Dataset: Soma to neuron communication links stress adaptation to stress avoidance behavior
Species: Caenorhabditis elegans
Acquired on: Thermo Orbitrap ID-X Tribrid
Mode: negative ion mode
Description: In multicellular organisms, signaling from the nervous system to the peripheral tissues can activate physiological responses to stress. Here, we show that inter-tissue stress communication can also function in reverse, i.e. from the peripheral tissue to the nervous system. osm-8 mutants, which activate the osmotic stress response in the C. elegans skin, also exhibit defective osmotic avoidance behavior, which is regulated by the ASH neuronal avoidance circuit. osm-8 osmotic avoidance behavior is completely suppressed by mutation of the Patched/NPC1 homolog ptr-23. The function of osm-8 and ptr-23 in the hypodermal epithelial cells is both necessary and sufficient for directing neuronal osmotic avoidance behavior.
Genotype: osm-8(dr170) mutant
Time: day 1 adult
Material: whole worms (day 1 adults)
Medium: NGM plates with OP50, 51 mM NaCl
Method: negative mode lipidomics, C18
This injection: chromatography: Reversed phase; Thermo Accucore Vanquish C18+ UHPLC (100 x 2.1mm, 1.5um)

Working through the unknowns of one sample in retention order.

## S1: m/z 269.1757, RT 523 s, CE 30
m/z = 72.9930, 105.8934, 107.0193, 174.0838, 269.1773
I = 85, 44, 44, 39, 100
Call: Tentative composition C15H25O4-. The spectrum may be mixed.

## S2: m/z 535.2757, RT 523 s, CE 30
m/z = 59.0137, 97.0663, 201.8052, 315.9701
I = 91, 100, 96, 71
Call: Tentative composition C25H43O12-. This ion alone may not settle the call.
Fragment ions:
- m/z 97.0663 C6H9O-
- m/z 59.0137 C2H3O2-

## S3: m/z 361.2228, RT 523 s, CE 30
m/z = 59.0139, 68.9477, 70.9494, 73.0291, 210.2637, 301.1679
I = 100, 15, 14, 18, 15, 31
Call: Ion formula C18H33O7-; adduct and structure open. A better scan would help confirm this. The spectrum may be mixed.
Fragment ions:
- m/z 73.0291 C3H5O2-
- m/z 59.0139 C2H3O2-

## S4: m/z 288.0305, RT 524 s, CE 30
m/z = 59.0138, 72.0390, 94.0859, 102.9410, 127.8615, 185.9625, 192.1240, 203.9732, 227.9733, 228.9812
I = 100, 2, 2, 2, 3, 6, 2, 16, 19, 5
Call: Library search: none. Ranked ion formulas (unconfirmed): C11H12Cl2N3O2- (score 0.40, explains 75%). The spectrum may be mixed.

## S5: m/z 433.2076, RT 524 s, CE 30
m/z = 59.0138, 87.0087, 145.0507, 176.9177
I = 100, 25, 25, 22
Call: Ion formula C20H33O10-; adduct and structure open. A better scan would help confirm this.
Fragment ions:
- m/z 145.0507 C6H9O4-
- m/z 87.0087 C3H3O3-
- m/z 59.0138 C2H3O2-

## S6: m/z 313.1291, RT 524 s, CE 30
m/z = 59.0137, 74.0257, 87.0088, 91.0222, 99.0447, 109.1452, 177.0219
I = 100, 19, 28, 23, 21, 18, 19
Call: Tentative composition C15H21O7-. A better scan would help confirm this. The spectrum may be mixed.
Fragment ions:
- m/z 99.0447 C5H7O2-
- m/z 87.0088 C3H3O3-
- m/z 59.0137 C2H3O2-

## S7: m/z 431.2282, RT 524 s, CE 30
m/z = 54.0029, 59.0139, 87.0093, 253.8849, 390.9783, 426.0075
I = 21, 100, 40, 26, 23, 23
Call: Ion formula C21H35O9-; adduct and structure open. A better scan would help confirm this.
Fragment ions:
- m/z 87.0093 C3H3O3-
- m/z 59.0139 C2H3O2-

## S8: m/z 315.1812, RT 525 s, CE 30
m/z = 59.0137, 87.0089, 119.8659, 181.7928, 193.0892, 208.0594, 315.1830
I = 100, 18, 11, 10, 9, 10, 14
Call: Tentative composition C16H27O6-. The spectrum may be mixed.
Fragment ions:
- m/z 315.1830 C16H27O6- (precursor)
- m/z 87.0089 C3H3O3-
- m/z 59.0137 C2H3O2-

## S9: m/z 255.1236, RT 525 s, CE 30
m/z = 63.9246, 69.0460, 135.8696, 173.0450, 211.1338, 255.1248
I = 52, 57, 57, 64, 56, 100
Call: Ion formula C13H19O5-; adduct and structure open. A better scan would help confirm this. The spectrum may be mixed.

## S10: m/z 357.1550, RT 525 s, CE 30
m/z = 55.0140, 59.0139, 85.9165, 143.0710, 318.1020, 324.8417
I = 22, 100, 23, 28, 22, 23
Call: Ion formula C17H25O8-; adduct and structure open. A better scan would help confirm this. The spectrum may be mixed.
Fragment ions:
- m/z 143.0710 C7H11O3-
- m/z 59.0139 C2H3O2-

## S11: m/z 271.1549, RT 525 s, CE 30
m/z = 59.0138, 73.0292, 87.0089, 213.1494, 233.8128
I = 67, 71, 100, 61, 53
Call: Tentative composition C14H23O5-. The spectrum may be mixed.
Fragment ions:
- m/z 213.1494 C12H21O3- (loss of C2H2O2)
- m/z 87.0089 C3H3O3-
- m/z 73.0292 C3H5O2-
- m/z 59.0138 C2H3O2-

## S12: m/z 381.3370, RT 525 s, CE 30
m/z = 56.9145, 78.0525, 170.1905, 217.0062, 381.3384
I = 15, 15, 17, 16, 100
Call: Tentative composition C24H45O3-. A better scan would help confirm this. The spectrum may be mixed.

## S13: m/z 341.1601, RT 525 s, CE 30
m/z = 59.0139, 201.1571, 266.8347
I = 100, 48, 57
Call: Tentative composition C17H25O7-. The spectrum may be mixed.

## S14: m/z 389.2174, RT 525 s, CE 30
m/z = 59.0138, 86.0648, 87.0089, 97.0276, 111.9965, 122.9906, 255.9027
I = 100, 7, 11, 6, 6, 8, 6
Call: Ion formula C19H33O8-; adduct and structure open. A better scan would help confirm this. The spectrum may be mixed.
Fragment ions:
- m/z 87.0089 C3H3O3-
- m/z 59.0138 C2H3O2-

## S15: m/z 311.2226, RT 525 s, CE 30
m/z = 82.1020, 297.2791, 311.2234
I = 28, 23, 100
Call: Tentative composition C18H31O4-. A better scan would help confirm this. The spectrum may be mixed.

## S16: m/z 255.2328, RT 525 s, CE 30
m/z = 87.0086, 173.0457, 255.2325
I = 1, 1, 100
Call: Tentative composition C16H31O2-. A better scan would help confirm this.

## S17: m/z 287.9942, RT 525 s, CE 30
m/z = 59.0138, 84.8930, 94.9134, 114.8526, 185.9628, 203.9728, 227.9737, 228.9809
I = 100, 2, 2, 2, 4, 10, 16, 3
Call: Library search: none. Ranked ion formulas (unconfirmed): C8H8N3O5P2- (score 0.64, explains 83%); C6H11NO8PS- (score 0.22, explains 83%). Top candidate: [M-H]- of C8H9N3O5P2. If C8H8N3O5P2-: peaks explained: 227.9737 C6H4N3O3P2-, 203.9728 C4H4N3O3P2-, 59.0138 C2H3O2-. Neutral losses: C2H4O2 to 227.9737.

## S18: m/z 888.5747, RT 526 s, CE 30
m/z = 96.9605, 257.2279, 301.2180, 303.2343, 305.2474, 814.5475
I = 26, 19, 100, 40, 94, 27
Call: Likely formula C49H82NO8P ([M+HCOO]-, ion C50H83NO10P-).

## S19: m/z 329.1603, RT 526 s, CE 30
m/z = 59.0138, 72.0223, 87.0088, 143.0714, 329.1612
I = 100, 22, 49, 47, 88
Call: Ion formula C16H25O7-; adduct and structure open. A better scan would help confirm this. The spectrum may be mixed.
Fragment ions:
- m/z 329.1612 C16H25O7- (precursor)
- m/z 143.0714 C7H11O3-
- m/z 87.0088 C3H3O3-
- m/z 59.0138 C2H3O2-
